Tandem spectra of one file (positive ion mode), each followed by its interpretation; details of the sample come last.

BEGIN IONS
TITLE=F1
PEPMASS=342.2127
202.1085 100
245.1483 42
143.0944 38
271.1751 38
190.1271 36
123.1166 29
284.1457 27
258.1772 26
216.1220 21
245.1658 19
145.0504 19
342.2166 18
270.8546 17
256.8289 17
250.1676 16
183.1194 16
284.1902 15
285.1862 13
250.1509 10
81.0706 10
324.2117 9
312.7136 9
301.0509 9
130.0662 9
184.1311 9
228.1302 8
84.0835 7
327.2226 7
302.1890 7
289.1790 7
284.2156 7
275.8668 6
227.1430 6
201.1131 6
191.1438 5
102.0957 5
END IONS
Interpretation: Low-mass fragments fit 130.0662 C9H8N+, 81.0706 C6H9+. No formula scored well. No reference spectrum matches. tR 834 s.

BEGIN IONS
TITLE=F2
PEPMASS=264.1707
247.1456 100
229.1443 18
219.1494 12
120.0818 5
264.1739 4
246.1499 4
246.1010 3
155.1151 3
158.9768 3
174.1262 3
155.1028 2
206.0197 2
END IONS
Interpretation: Losses from the precursor: NH3 to 247.1456. Formula candidates: C14H22N3O2+ 0.58. If right, neutral C14H21N3O2, [M+H]+. Assuming C14H22N3O2+: fragments: 247.1456 C14H19N2O2+, 219.1494 C13H19N2O+, 120.0818 C8H10N+. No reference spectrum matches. tR 840 s.

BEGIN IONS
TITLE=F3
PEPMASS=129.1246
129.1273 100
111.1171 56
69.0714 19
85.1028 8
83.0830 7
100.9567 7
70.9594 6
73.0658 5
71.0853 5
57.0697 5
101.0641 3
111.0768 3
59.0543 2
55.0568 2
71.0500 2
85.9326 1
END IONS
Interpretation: Losses from the precursor: C2H6O to 83.0830. Low-mass fragments fit 71.0853 C5H11+, 57.0697 C4H9+. No formula scored well. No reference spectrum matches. tR 851 s.

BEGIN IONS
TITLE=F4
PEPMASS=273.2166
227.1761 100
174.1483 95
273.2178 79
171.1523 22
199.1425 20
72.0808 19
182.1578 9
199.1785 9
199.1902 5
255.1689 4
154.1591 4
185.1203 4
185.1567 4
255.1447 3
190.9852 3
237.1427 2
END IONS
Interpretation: Losses from the precursor: C2H6O to 227.1761. Low-mass fragments fit 72.0808 C4H10N+. Formula candidates: C14H29N2O3+ 0.39. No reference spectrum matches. tR 856 s.

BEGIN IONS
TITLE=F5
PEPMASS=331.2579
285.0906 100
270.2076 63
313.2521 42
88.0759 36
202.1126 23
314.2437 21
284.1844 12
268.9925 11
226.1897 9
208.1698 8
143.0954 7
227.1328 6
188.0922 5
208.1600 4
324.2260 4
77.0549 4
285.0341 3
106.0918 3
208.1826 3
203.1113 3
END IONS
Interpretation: Best ion formula, uncertain: C17H35N2O4+. The call may need more than this one scan. tR 838 s.

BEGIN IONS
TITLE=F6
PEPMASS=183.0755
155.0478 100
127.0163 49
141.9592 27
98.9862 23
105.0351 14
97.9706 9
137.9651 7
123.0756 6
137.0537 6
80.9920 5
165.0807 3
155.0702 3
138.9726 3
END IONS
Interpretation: Formula candidates: C6H16O4P+ 0.11. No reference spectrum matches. tR 836 s.

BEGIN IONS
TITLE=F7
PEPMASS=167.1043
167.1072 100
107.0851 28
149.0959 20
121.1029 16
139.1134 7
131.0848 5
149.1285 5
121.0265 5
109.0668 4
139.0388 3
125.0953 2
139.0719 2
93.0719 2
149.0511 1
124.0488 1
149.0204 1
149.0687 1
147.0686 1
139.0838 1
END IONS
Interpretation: Losses from the precursor: H2O to 149.0959, 2 H2O to 131.0848, C2H4O2 to 107.0851. Formula candidates: C10H15O2+ 0.87. If right, neutral C10H14O2, [M+H]+. Assuming C10H15O2+: assigned ions: 149.0959 C10H13O+, 139.1134 C9H15O+, 131.0848 C10H11+, 125.0953 C8H13O+, 121.1029 C9H13+, 109.0668 C7H9O+, 107.0851 C8H11+, 93.0719 C7H9+. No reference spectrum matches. tR 848 s.

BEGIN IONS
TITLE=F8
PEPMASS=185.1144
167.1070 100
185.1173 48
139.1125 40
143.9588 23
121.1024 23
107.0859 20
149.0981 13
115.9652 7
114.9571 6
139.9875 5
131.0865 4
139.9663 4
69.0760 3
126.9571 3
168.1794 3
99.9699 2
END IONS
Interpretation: Best ion formula, uncertain: C10H17O3+. (p = 0.81). tR 848 s.
Peak formulas, by exact mass: 107.0859 = C8H11+ loss of C2H6O3; 121.1024 = C9H13+ loss of CH2O2 + H2O; 131.0865 = C10H11+ loss of 3 H2O; 139.1125 = C9H15O+ loss of CH2O2; 149.0981 = C10H13O+ loss of 2 H2O; 167.1070 = C10H15O2+ loss of H2O; 185.1173 = C10H17O3+ (precursor)

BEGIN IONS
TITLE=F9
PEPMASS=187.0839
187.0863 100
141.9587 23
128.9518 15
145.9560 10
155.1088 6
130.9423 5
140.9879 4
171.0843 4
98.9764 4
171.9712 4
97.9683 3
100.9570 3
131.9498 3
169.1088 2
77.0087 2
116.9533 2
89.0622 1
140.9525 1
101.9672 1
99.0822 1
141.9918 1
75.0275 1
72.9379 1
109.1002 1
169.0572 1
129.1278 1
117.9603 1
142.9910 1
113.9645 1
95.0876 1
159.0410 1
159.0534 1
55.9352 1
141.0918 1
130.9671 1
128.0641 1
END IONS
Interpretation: No formula scored well. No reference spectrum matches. tR 847 s.

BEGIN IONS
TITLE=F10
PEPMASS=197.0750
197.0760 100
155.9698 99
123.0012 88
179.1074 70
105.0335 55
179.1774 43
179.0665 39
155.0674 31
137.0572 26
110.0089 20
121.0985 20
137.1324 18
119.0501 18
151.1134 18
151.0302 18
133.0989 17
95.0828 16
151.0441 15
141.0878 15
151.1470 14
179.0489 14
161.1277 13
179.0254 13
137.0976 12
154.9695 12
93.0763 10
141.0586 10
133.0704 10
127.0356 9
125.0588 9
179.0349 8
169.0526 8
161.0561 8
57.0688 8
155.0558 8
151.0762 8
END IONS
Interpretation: Losses from the precursor: H2O to 179.0665, C2H2O to 155.0674. Low-mass fragments fit 57.0688 C4H9+. No formula scored well. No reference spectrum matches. tR 850 s.

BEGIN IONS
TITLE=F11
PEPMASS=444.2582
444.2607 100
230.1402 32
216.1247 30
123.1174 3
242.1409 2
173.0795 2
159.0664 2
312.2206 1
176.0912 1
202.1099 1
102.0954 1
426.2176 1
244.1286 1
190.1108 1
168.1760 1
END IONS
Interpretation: No formula scored well. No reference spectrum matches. tR 864 s.

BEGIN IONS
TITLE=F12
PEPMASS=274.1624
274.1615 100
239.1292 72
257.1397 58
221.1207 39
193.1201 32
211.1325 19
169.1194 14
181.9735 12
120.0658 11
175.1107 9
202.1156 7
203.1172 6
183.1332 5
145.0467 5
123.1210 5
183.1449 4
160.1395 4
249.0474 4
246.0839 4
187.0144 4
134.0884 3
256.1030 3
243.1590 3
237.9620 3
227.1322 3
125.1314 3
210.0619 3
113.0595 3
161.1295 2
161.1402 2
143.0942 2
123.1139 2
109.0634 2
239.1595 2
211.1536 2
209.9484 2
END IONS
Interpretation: Losses from the precursor: NH3 to 257.1397, H2O + NH3 to 239.1292. Low-mass fragments fit 120.0658 C4H10NO3+. No formula scored well. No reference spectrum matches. tR 832 s.

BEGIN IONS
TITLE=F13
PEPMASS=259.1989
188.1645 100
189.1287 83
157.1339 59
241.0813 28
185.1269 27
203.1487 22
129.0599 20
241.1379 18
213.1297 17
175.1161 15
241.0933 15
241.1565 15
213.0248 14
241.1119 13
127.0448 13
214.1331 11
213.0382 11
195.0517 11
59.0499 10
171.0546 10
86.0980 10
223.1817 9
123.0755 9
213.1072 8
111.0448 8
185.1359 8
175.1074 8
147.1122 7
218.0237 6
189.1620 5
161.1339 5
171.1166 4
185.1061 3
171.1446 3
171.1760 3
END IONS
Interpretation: Best ion formula, uncertain: C13H27N2O3+. A better scan would help confirm this. tR 852 s.

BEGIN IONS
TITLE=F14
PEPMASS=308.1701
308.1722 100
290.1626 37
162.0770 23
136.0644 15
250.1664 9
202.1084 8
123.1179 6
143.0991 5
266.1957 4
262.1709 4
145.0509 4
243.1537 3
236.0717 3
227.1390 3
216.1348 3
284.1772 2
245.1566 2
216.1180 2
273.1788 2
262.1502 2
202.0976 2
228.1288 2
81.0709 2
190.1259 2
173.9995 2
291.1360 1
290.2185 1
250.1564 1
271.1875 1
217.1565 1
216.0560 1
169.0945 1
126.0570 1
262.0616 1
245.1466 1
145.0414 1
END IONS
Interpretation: Losses from the precursor: H2O to 290.1626. Low-mass fragments fit 123.1179 C9H15+. No formula scored well. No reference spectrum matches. tR 856 s.

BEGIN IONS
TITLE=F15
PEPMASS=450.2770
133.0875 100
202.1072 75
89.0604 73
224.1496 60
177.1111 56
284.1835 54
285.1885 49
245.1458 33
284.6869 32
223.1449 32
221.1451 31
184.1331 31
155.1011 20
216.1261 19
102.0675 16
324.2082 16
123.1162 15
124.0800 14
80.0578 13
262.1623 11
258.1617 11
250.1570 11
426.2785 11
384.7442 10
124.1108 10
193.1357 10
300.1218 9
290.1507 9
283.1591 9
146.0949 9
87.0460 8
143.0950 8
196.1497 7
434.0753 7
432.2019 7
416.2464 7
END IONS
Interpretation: Low-mass fragments fit 89.0604 C4H9O2+, 87.0460 C4H7O2+. Often a marker: 89.0604 (polyethylene glycol unit); isomers are possible. No formula scored well. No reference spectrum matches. tR 865 s.

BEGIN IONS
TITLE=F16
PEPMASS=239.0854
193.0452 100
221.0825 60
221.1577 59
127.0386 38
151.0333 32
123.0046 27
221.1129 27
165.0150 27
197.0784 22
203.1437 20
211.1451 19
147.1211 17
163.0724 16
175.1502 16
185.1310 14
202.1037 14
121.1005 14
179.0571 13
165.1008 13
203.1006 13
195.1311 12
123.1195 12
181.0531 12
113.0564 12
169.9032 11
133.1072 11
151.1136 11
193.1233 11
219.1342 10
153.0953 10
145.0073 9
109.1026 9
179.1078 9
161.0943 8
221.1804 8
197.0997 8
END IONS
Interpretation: Losses from the precursor: C2H2O to 197.0784, C2H6O to 193.0452. Low-mass fragments fit 151.1136 C10H15O+, 109.1026 C8H13+. No formula scored well. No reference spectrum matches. tR 849 s.

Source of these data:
Mass spectrometer: TripleTOF 5600
Material: culture medium
Method: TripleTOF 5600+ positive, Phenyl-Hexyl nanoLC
Run type: medium control
Treatment: 1 M NaCl (optimal)
Dataset: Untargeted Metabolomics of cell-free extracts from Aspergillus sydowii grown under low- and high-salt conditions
Keywords: untargeted metabolomics, exometabolome, aspergillus
Accession: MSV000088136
